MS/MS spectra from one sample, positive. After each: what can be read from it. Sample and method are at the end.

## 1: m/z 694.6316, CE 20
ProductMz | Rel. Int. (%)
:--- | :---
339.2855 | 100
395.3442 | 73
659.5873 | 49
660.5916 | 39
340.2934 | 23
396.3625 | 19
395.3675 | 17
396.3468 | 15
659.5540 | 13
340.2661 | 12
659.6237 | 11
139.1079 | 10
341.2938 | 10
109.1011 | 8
Ion formula C43H84NO5+; adduct and structure open. A better scan would help confirm this. Some main peaks are unassigned, so the spectrum may be mixed. Elutes at 394 s.

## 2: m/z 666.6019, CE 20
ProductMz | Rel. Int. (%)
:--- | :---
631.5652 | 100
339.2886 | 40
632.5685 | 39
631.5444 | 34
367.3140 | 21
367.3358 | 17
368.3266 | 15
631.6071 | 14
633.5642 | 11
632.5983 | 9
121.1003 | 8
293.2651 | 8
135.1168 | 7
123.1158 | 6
C41H80NO5+; most likely C41H76O5 as [M+NH4]+. No structure assigned. A better scan would help confirm this. Confidence 0.90. Elutes at 372 s.
Fragment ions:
121.1003: C9H13+
135.1168: C10H15+
339.2886: C21H39O3+
631.5652: C41H75O4+ (H2O + NH3 lost)

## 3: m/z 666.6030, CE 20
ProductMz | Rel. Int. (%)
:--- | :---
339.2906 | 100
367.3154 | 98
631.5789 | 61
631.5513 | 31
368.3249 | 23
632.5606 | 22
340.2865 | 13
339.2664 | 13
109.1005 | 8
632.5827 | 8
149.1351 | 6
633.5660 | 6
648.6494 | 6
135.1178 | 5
Ion formula C41H80NO5+; adduct and structure open. A better scan would help confirm this. Elutes at 367 s.

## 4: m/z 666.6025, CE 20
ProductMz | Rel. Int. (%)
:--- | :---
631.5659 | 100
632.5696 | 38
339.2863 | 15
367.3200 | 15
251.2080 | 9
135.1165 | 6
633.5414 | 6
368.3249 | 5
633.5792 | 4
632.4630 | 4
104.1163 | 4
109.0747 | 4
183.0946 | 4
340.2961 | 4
C41H80NO5+; most likely C41H76O5 as [M+NH4]+. No structure assigned. A better scan would help confirm this. Confidence 0.90. Elutes at 375 s.
Fragment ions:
135.1165: C10H15+
367.3200: C23H43O3+
631.5659: C41H75O4+ (H2O + NH3 lost)

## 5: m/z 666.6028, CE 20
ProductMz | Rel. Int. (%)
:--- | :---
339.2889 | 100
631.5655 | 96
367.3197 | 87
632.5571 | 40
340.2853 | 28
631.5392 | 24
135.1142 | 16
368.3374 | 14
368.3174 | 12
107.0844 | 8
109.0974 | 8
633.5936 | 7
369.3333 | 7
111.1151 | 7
Ion formula C41H80NO5+; adduct and structure open. A better scan would help confirm this. Confidence 0.96. Elutes at 370 s.
Fragment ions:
339.2889: C21H39O3+
340.2853: C20H38NO3+
367.3197: C23H43O3+
368.3174: C22H42NO3+
631.5655: C41H75O4+ (H2O + NH3 lost)

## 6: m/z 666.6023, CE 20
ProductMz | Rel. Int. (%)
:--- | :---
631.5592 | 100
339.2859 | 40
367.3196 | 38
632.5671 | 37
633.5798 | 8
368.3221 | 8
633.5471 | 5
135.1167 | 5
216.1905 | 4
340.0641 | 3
Ion formula C41H80NO5+; adduct and structure open. A better scan would help confirm this. Elutes at 371 s.

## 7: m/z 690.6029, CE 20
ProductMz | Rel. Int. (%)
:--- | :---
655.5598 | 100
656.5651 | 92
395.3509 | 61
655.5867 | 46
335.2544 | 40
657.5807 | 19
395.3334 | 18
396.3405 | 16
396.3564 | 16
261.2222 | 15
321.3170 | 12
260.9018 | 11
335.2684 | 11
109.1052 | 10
Ion formula C43H80NO5+; adduct and structure open. Confidence 1.00. Elutes at 364 s.
Fragment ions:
261.2222: C18H29O+
321.3170: C22H41O+
395.3509: C25H47O3+
655.5867: C43H77NO3+•
656.5651: C42H74NO4+ (CH6O lost)

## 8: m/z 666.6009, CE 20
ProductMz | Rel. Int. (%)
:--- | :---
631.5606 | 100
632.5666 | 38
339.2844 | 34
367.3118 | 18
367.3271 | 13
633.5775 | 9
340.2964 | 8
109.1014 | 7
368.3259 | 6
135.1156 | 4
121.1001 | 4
Ion formula C41H80NO5+; adduct and structure open. A better scan would help confirm this. Elutes at 373 s.

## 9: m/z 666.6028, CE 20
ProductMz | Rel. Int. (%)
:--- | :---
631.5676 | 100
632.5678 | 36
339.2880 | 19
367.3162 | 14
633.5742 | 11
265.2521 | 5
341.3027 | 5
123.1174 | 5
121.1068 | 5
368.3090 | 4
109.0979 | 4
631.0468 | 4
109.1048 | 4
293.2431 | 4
C41H80NO5+; most likely C41H76O5 as [M+NH4]+. No structure assigned. A better scan would help confirm this. Confidence 0.90. Elutes at 373 s.
Fragment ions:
123.1174: C9H15+
265.2521: C18H33O+
339.2880: C21H39O3+
631.5676: C41H75O4+ (H2O + NH3 lost)

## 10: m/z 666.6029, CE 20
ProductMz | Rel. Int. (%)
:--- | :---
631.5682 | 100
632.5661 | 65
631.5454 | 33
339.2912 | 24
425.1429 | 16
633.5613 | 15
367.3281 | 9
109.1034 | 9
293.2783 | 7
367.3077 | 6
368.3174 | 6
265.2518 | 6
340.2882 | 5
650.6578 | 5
C41H80NO5+; most likely C41H76O5 as [M+NH4]+. No structure assigned. Elutes at 376 s.

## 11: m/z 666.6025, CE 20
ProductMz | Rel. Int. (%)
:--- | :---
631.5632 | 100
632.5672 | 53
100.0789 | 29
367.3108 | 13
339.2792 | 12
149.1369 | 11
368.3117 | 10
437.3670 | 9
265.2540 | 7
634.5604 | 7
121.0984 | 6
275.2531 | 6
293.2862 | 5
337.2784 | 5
Ion formula C41H80NO5+; adduct and structure open. A better scan would help confirm this. Elutes at 375 s.

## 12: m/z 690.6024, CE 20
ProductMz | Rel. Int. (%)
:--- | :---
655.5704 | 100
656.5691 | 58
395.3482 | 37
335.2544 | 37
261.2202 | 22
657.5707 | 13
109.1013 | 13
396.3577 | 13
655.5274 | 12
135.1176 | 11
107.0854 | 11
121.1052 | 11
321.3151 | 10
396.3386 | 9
Ion formula C43H80NO5+; adduct and structure open. A better scan would help confirm this. Elutes at 363 s.

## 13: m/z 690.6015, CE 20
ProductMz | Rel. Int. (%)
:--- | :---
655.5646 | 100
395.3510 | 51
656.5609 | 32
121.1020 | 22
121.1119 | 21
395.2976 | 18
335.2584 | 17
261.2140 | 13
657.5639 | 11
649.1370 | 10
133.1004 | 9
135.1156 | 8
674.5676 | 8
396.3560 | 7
Ion formula C43H80NO5+; adduct and structure open. A better scan would help confirm this. Confidence 0.96. Elutes at 365 s.
Fragment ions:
121.1020: C9H13+
133.1004: C10H13+
335.2584: C21H35O3+
395.3510: C25H47O3+
655.5646: C43H75O4+ (H2O + NH3 lost)
656.5609: C42H74NO4+ (CH6O lost)

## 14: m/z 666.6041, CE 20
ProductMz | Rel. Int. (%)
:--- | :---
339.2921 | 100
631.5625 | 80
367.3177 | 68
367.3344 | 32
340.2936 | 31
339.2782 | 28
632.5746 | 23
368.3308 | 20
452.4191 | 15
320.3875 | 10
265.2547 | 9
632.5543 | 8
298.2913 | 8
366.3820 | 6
Ion formula C41H80NO5+; adduct and structure open. A better scan would help confirm this. Confidence 0.94. Elutes at 366 s.
Fragment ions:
339.2921: C24H37N+•
631.5625: C41H75O4+ (H2O + NH3 lost)
632.5746: C41H76O4+•

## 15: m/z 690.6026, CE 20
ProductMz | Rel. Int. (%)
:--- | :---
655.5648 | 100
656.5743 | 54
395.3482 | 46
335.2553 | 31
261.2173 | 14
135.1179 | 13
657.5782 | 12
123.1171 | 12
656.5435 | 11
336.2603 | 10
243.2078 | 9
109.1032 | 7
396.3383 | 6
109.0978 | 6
C43H80NO5+; most likely C43H76O5 as [M+NH4]+. No structure assigned. Likely class: Glycerolipids. A better scan would help confirm this. Confidence 0.91. Elutes at 362 s.
Fragment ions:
123.1171: C9H15+
655.5648: C43H75O4+ (H2O + NH3 lost)
656.5743: C43H76O4+•

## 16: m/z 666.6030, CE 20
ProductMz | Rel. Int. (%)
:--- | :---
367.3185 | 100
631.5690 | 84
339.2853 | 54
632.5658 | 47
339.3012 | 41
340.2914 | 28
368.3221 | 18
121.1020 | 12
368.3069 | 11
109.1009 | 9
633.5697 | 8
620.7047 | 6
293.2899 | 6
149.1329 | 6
Ion formula C41H80NO5+; adduct and structure open. A better scan would help confirm this. Elutes at 370 s.

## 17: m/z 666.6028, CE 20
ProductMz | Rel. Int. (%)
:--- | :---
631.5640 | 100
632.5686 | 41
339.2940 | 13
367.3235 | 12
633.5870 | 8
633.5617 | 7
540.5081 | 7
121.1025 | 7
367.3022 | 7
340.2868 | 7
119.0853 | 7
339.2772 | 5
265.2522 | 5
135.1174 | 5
C41H80NO5+; most likely C41H76O5 as [M+NH4]+. No structure assigned. A better scan would help confirm this. Confidence 0.90. Elutes at 374 s.
Fragment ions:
119.0853: C9H11+
135.1174: C10H15+
265.2522: C18H33O+
339.2940: C24H37N+•
631.5640: C41H75O4+ (H2O + NH3 lost)

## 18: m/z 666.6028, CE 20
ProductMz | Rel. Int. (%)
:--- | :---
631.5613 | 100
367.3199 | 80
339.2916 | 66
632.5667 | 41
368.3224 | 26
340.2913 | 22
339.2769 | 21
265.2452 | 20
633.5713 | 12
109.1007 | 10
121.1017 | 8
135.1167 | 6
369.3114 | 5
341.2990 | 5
Ion formula C41H80NO5+; adduct and structure open. A better scan would help confirm this. Elutes at 370 s.

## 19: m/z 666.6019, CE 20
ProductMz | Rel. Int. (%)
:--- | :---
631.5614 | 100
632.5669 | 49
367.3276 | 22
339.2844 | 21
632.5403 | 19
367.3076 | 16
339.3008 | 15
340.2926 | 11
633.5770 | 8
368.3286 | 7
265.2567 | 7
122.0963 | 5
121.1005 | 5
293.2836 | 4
Ion formula C41H80NO5+; adduct and structure open. A better scan would help confirm this. Elutes at 372 s.

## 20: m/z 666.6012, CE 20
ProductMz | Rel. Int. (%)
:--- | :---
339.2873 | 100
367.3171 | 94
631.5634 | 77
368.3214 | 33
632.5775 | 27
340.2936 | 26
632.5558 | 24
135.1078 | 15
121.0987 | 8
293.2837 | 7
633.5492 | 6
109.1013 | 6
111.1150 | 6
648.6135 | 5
C41H80NO5+; most likely C41H76O5 as [M+NH4]+. No structure assigned. Likely class: Glycerolipids. A better scan would help confirm this. Confidence 0.91. Elutes at 368 s.
Fragment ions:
109.1013: C8H13+
293.2837: C20H37O+
339.2873: C21H39O3+
631.5634: C41H75O4+ (H2O + NH3 lost)
632.5775: C41H76O4+•

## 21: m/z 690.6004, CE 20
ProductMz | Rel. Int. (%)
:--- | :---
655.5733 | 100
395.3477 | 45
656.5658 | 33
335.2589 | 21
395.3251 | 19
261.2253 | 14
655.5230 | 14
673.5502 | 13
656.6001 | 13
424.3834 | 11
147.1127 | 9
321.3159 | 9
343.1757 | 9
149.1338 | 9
Ion formula C43H80NO5+; adduct and structure open. Elutes at 366 s.

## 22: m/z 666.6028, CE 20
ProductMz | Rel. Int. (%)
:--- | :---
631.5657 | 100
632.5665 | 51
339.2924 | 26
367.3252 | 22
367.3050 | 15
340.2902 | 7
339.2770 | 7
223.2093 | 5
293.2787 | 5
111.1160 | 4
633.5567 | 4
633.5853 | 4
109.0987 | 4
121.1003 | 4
Ion formula C41H80NO5+; adduct and structure open. A better scan would help confirm this. Confidence 0.95. Elutes at 374 s.
Fragment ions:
111.1160: C8H15+
339.2924: C24H37N+•
631.5657: C41H75O4+ (H2O + NH3 lost)

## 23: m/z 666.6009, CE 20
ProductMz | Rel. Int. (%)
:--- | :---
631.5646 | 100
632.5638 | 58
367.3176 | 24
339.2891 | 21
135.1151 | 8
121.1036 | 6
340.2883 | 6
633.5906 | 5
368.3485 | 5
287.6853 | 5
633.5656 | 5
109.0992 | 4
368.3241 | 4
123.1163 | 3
Ion formula C41H80NO5+; adduct and structure open. A better scan would help confirm this. Confidence 0.95. Elutes at 373 s.
Fragment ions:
339.2891: C21H39O3+
631.5646: C41H75O4+ (H2O + NH3 lost)
632.5638: C40H74NO4+ (CH6O lost)

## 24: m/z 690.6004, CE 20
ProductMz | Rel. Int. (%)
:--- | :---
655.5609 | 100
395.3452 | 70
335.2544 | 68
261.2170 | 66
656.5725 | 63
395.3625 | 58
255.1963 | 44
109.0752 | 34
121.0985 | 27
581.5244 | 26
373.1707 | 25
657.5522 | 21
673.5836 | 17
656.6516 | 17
Ion formula C43H80NO5+; adduct and structure open. Elutes at 366 s.

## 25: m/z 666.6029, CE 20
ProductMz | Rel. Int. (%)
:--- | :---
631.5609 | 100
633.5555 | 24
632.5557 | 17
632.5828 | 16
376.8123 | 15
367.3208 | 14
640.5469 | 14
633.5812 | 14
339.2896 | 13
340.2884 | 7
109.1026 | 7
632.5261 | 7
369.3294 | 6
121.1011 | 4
Ion formula probably C41H80NO5+. A better scan would help confirm this. Elutes at 376 s.

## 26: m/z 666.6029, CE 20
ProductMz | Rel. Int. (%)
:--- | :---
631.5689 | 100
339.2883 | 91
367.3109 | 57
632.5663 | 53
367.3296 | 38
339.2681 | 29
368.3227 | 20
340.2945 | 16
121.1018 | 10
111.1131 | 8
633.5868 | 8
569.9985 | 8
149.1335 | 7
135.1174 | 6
C41H80NO5+; most likely C41H76O5 as [M+NH4]+. No structure assigned. A better scan would help confirm this. Confidence 0.90. Elutes at 371 s.
Fragment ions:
121.1018: C9H13+
135.1174: C10H15+
149.1335: C11H17+
339.2681: C24H35O+
339.2883: C21H39O3+
631.5689: C41H75O4+ (H2O + NH3 lost)

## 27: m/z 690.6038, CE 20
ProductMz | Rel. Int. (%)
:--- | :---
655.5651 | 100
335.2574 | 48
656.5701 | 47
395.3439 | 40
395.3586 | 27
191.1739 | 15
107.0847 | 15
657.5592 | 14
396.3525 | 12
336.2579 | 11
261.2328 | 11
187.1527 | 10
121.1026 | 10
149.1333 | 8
C43H80NO5+; most likely C43H76O5 as [M+NH4]+. No structure assigned. A better scan would help confirm this. Confidence 0.91. Elutes at 362 s.
Fragment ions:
107.0847: C8H11+
149.1333: C11H17+
335.2574: C21H35O3+
655.5651: C43H75O4+ (H2O + NH3 lost)

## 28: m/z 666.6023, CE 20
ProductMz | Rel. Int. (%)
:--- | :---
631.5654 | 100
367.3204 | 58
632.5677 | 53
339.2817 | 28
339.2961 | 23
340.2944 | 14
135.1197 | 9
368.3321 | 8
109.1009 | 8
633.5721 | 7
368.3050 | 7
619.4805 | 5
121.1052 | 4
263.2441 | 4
C41H80NO5+; most likely C41H76O5 as [M+NH4]+. No structure assigned. A better scan would help confirm this. Confidence 0.90. Elutes at 371 s.
Fragment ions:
109.1009: C8H13+
367.3204: C23H43O3+
631.5654: C41H75O4+ (H2O + NH3 lost)

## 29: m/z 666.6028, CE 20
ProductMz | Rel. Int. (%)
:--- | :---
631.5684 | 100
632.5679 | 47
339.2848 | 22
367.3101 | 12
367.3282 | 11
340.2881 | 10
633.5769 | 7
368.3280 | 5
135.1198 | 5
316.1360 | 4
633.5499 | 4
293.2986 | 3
C41H80NO5+; most likely C41H76O5 as [M+NH4]+. No structure assigned. A better scan would help confirm this. Confidence 0.90. Elutes at 374 s.
Fragment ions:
631.5684: C41H75O4+ (H2O + NH3 lost)

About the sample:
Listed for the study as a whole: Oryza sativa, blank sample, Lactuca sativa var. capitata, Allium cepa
Instrument: Waters Xevo G2 Q-Tof
This injection: organism: Brassica napus; tissue: seed
Title: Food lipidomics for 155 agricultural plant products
